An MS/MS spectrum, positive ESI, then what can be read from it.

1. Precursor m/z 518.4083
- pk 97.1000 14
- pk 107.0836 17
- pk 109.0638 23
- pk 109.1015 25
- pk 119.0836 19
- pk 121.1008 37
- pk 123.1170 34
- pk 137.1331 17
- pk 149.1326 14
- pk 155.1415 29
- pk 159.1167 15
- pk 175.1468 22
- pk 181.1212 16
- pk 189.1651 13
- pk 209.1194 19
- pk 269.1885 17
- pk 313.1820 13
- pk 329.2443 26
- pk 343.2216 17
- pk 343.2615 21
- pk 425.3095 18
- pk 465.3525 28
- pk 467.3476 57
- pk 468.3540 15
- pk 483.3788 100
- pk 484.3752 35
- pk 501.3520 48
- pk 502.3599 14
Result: Fragments with one fitting formula: 137.1331 C10H17+, 109.1015 C8H13+, 97.1000 C7H13+. Retention time: 10.4 min.

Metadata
Source given for the study: eudicotyledons
Instrument: Maxis II q-TOF
Preparation in this study: Plant extracts analysed on a Maxis II q-TOF with MS2 acquisition; solvent blanks and pooled QC injections interspersed.
Title: Various plant parts
